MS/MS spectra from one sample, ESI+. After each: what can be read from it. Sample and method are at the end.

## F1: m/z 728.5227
"79.0544","8" C6H7+|"81.0701","42" C6H9+|"83.0858","10" C6H11+|"87.0451","5"|"89.0599","6"|"91.0544","6" C7H7+|"93.0700","11" C7H9+|"95.0856","38" C7H11+|"97.1015","7" C7H13+|"102.0677","8"|"107.0857","9" C8H11+|"109.1012","18" C8H13+|"113.0011","5"|"117.0910","8" C6H13O2+|"119.0870","5"|"121.1014","11" C9H13+|"123.1168","12" C9H15+|"124.0808","7"|"133.0877","5"|"133.1029","6"|"135.1169","8" C10H15+|"137.1328","5" C10H17+|"146.0957","5"|"147.1186","5"|"149.1346","5"|"161.1348","5"|"168.1092","5"|"169.0260","12" C4H10O5P+|"190.1233","4" C12H16NO+|"263.2368","8" C18H31O+|"337.2793","5"|"447.3474","7" C28H47O4+|"575.5050","16" C37H67O4+ (loss of C3H8NO4P)|"599.5037","100" C39H67O4+ (loss of CH8NO4P)|"600.5072","56"|"601.5177","40" C39H69O4+ (loss of CH6NO4P)
Interpretation: [M+NH4]+ of C40H71O8P; probably CCCCCC=CCC=CCCCCCCCC(=O)OCC(COP(=O)(O)OC)OC(=O)CCCCCCCC=CCC=CCCCCC or a near isomer. Eluted at 386 s.
Possible structures for C40H71O8P [M+NH4]+ (probability): CCCCCC=CCC=CCCCCCCCC(=O)OCC(COP(=O)(O)OC)OC(=O)CCCCCCCC=CCC=CCCCCC 71%; CCC=CCC=CCC=CCCCCCCCCCC(=O)OC(COC(=O)CCCCCCCC=CCCCCCC)COP(=O)(O)OC 3%; none of these 26%

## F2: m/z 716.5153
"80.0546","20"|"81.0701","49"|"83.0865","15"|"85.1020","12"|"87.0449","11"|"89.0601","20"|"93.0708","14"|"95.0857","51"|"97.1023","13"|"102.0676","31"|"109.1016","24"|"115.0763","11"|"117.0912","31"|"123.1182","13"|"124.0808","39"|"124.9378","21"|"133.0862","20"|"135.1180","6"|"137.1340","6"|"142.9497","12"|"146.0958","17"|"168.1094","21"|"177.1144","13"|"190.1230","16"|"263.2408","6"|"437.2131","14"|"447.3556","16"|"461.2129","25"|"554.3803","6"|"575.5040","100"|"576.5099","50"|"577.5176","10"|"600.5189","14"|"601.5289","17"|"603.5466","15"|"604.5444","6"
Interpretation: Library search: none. No formula scored well. By mass alone: 146.0958 C10H12N+, 133.0862 C6H13O3+, 117.0912 C6H13O2+, 115.0763 C6H11O2+, 109.1016 C8H13+, 95.0857 C7H11+, 93.0708 C7H9+, 89.0601 C4H9O2+, 87.0449 C4H7O2+, 85.1020 C6H13+, 83.0865 C6H11+, 81.0701 C6H9+. Commonly read as 133.0862 (polyethylene glycol unit), 89.0601 (polyethylene glycol unit), though other structures fit. Eluted at 386 s.

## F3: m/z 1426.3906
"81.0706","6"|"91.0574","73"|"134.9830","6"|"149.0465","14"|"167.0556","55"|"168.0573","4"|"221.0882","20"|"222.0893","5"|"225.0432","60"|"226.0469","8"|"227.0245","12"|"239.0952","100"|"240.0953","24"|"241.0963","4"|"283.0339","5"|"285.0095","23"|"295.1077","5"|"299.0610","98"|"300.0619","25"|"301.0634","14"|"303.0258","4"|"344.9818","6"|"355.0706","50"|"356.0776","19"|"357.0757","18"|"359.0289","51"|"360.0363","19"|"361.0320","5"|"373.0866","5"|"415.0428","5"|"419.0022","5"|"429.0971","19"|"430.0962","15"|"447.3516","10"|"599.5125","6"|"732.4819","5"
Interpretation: Reads as siloxane background ion. Eluted at 389 s.

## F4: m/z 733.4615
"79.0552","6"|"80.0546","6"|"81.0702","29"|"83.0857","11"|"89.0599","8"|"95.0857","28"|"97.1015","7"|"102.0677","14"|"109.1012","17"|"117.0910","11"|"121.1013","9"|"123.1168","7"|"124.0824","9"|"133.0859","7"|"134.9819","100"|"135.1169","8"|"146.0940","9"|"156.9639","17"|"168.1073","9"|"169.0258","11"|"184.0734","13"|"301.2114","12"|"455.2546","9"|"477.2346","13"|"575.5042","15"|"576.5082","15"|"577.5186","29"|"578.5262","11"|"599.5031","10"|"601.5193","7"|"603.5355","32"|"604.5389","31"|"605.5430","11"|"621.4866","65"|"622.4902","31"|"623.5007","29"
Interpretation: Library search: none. No formula scored well. By mass alone: 135.1169 C10H15+, 123.1168 C9H15+, 121.1013 C9H13+, 109.1012 C8H13+, 97.1015 C7H13+, 95.0857 C7H11+, 89.0599 C4H9O2+, 83.0857 C6H11+, 81.0702 C6H9+, 79.0552 C6H7+. Eluted at 389 s.

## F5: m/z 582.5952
"89.0601","3"|"133.0873","4"|"136.0654","2"|"281.2947","41" C18H37N2+|"282.2781","100" C18H36NO+|"283.2816","24"|"299.3057","32" C18H39N2O+|"537.5356","22" C34H69N2O2+ (loss of C2H7N)|"538.5377","16"|"539.5576","3"
Interpretation: [M+NH4]+ of C36H72N2O2; probably N-[2-(hexadecanoylamino)ethyl]octadecanamide, CCCCCCCCCCCCCCCCCC(=O)NCCNC(=O)CCCCCCCCCCCCCCC or a near isomer. Eluted at 390 s.
Possible structures for C36H72N2O2 [M+NH4]+ (probability): N-[2-(hexadecanoylamino)ethyl]octadecanamide, CCCCCCCCCCCCCCCCCC(=O)NCCNC(=O)CCCCCCCCCCCCCCC 71%; none of these 29%

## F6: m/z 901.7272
"79.0549","12" C6H7+|"80.0551","5"|"81.0702","42" C6H9+|"83.0864","6" C6H11+|"89.0604","6"|"93.0709","17" C7H9+|"95.0856","44" C7H11+|"97.1018","12" C7H13+|"102.0685","6"|"107.0865","5" C8H11+|"109.0769","4"|"109.1013","25" C8H13+|"117.0919","5" C6H13O2+|"121.1028","12"|"123.1177","10" C9H15+|"133.1023","5"|"134.9823","4"|"149.1337","4"|"156.9651","7"|"163.1497","4"|"168.1089","5"|"263.2384","4" C18H31O+|"293.2135","5"|"301.2120","4"|"447.3533","5"|"600.5201","4"|"601.5325","4"|"603.5338","34"|"604.5389","5"|"621.4882","30"|"622.5031","15"|"623.5070","7"|"733.4762","49"|"734.4755","23"|"735.4924","7"|"901.7263","100" C57H98NaO6+ precursor
Interpretation: Composition C57H98NaO6+; not identified further. This scan alone may not settle the call. Eluted at 393 s.

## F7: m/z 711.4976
"79.0554","3"|"80.0554","2"|"81.0701","15" C6H9+|"83.0858","8" C6H11+|"85.1013","5" C6H13+|"89.0604","2"|"93.0708","3"|"95.0856","16" C7H11+|"96.0896","2"|"97.1013","5" C7H13+|"102.0687","5"|"107.0869","3"|"109.1013","9" C8H13+|"111.1180","2"|"117.0912","5" C6H13O2+|"121.1014","4"|"123.1183","3"|"124.0812","5"|"134.9818","100" CH5NaO4P+|"135.1169","5" C10H15+|"146.0954","4"|"161.1348","2"|"168.1093","2"|"282.2834","3"|"317.2145","3"|"397.3812","5"|"447.3563","3"|"455.2614","3"|"576.5197","4"|"577.5190","16"|"578.5208","7"|"598.4890","17"|"599.4999","51" C37H68NaO4+ (loss of CH5O4P)|"600.5046","24"|"601.5140","6" C37H70NaO4+ (loss of CH3O4P)|"711.4918","17" C38H73NaO8P+ precursor
Interpretation: Likely formula C38H73O8P ([M+Na]+, ion C38H73NaO8P+). Likely class: Glycerophospholipids. Eluted at 394 s.
Possible structures for C38H73O8P [M+Na]+ (probability): CCCCCCCCC=CCCCCCCCC(=O)OC(COC(=O)CCCCCCCCCCCCCCC)COP(=O)(O)OC 20%; CCCCCCCCCC=CCCCCCCCC(=O)OC(COC(=O)CCCCCCCCCCCCCC)COP(=O)(O)OC 7%; none of these 73%

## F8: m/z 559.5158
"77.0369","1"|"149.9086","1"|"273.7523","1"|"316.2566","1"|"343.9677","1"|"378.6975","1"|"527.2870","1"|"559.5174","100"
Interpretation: Composition C34H68N2NaO2+; not identified further. This ion alone may not settle the call. Eluted at 394 s.

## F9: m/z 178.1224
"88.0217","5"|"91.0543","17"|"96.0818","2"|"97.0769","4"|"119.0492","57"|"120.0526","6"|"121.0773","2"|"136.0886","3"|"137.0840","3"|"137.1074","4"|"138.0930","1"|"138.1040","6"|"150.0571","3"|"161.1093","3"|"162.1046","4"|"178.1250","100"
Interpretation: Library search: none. Formula candidates: C11H16NO+ (score 0.60, explains 54%). The first would be C11H15NO as [M+H]+. Assuming C11H16NO+: main product ions: 119.0492 C8H7O+, 96.0818 C6H10N+, 91.0543 C7H7+. Precursor loses C3H9N to 119.0492. Eluted at 395 s.

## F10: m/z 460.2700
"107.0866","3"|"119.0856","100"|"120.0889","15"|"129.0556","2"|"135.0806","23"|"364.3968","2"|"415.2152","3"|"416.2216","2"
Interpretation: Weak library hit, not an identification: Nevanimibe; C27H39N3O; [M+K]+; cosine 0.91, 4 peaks. No formula scored well. By mass alone: 119.0856 C9H11+. Eluted at 396 s.

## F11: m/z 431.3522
"81.0707","4" C6H9+|"83.0498","2"|"85.1018","4" C6H13+|"90.9767","35"|"95.0864","4" C7H11+|"97.1020","4" C7H13+|"107.0864","4" C8H11+|"109.1017","3"|"119.0856","65" C9H11+|"120.0901","4"|"135.0803","27" C9H11O+|"151.0755","21" C9H11O2+|"158.9643","31"|"165.0566","8"|"165.0933","14"|"167.0704","100" C9H11O3+|"168.0761","9"|"169.0279","3"|"175.0783","4"|"179.0723","2"|"189.0935","4"|"193.0894","12"|"194.0912","2"|"203.1092","8"|"207.1018","15" C12H15O3+|"218.9845","2"|"221.1203","4"|"226.9516","25"|"249.0741","3"|"339.1855","2"|"413.3422","2"|"431.3524","31" C28H47O3+ precursor
Interpretation: Tentative composition C28H47O3+. This scan alone may not settle the call. Eluted at 396 s.
Possible structures for C28H46O3 [M+H]+ (probability): CC(=CCC1=C(O)C(C)=C(C)C(=O)C1=O)CCCC(C)CCCC(C)CCCC(C)C 10%; CC1=C(C)C2=C(CCC(C)(CCCC(C)CCCC(C)CCCC(C)C)O2)C(=O)C1=O 9%; none of these 81%

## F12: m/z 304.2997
"91.0543","44" C7H7+|"92.0587","5"|"113.0603","1"|"129.9877","31"|"151.9718","1"|"212.2374","23" C14H30N+ (loss of C7H8)|"213.2435","5"|"236.9901","1"|"304.2995","100" C21H38N+ precursor
Interpretation: Benzododecinium, CCCCCCCCCCCC[N+](C)(C)Cc1ccccc1 or a close isomer (C21H38N, [M]+). Likely class: Benzene and substituted derivatives. This scan alone may not settle the call. Eluted at 398 s.
Possible structures for C21H38N [M]+ (probability): Benzododecinium, CCCCCCCCCCCC[N+](C)(C)Cc1ccccc1 90%; none of these 10%

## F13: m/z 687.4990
"80.0555","13"|"81.0700","34" C6H9+|"83.0864","12" C6H11+|"85.1021","11" C6H13+|"87.0449","10" C4H7O2+|"87.0631","3"|"89.0606","12"|"93.0708","12" C7H9+|"95.0856","40" C7H11+|"97.1017","4"|"102.0678","20"|"107.0864","4" C8H11+|"109.1011","21" C8H13+|"117.0909","22" C6H13O2+|"121.1023","5"|"123.1183","14"|"124.0807","19"|"133.0873","5"|"137.1335","5" C10H17+|"146.0956","10"|"168.1079","8"|"169.0283","15"|"175.1350","4"|"177.1142","5"|"190.1223","9"|"233.1777","3"|"239.2385","3"|"264.2699","3"|"313.2776","5"|"389.2580","3"|"447.3509","8"|"563.3925","3"|"575.5033","100" C37H67O4+ (loss of CH5O4P)|"576.5078","48"|"577.5184","38" C37H69O4+ (loss of CH3O4P)|"621.4325","4"
Interpretation: Likely formula C38H71O8P ([M+H]+, ion C38H72O8P+). Likely class: Glycerophospholipids. Eluted at 401 s.
Possible structures for C38H71O8P [M+H]+ (probability): CCCCCC=CCC=CCCCCCCCC(=O)OC(COC(=O)CCCCCCCCCCCCCCC)COP(=O)(O)OC 21%; CCCCCCCC=CCCCCCCCC(=O)OCC(COP(=O)(O)OC)OC(=O)CCCCCCCC=CCCCCCCC 5%; none of these 74%

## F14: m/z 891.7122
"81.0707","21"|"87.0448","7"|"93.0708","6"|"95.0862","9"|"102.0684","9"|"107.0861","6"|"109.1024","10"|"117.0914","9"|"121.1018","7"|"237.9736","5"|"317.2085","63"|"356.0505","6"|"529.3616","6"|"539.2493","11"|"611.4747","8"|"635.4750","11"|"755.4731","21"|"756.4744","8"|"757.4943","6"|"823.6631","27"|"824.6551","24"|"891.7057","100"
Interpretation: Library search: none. No formula scored well. By mass alone: 121.1018 C9H13+, 117.0914 C6H13O2+, 107.0861 C8H11+, 95.0862 C7H11+, 93.0708 C7H9+, 87.0448 C4H7O2+, 81.0707 C6H9+. Eluted at 404 s.

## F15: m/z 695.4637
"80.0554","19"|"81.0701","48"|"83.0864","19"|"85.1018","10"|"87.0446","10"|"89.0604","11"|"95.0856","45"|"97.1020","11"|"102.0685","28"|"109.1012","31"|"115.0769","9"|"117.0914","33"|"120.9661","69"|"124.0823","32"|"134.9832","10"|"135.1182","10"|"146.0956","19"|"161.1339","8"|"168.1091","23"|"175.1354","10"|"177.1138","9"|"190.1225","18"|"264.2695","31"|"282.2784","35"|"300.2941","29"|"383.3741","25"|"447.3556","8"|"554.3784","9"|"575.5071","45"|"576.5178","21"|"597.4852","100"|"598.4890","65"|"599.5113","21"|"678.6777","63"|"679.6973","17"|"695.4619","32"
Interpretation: Likely formula C37H69O8P ([M+Na]+, ion C37H69NaO8P+). Eluted at 406 s.

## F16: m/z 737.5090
"80.0554","11"|"81.0702","16" C6H9+|"83.0864","7" C6H11+|"87.0450","9" C4H7O2+|"89.0607","9"|"93.0707","4"|"95.0865","13" C7H11+|"97.1023","7"|"102.0688","20"|"109.1025","10"|"115.0763","3"|"117.0925","14"|"120.9675","10"|"121.1022","4" C9H13+|"124.0823","11"|"133.0878","7"|"134.9819","100" CH5NaO4P+|"135.1186","7"|"146.0957","11"|"164.0085","16" C6H5NaO4+•|"168.1073","16"|"175.1348","6"|"177.1134","5"|"190.1229","8"|"236.1493","13"|"447.3538","4"|"496.3378","4"|"563.3801","3"|"597.4968","6" C34H71NaO4P+ (loss of C6H4O4)|"603.5368","14" C39H71O4+ (loss of CH4NaO4P)|"604.5491","9"|"624.5154","3"|"625.5173","58"|"626.5202","28"|"627.5347","3"|"737.5189","22"
Interpretation: Tentative composition C40H75NaO8P+. This ion alone may not settle the call. Eluted at 407 s.

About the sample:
Organism or sample type: Zea mays with Bacillus subtilis
MS platform: Q-Exactive
Preparation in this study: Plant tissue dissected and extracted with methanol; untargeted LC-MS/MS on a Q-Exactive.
This injection: treatment: Bacillus subtilis inoculation; extract: methanol; material: corn plant tissue
Data set: Corn-Bacillus Interaction V
Accession: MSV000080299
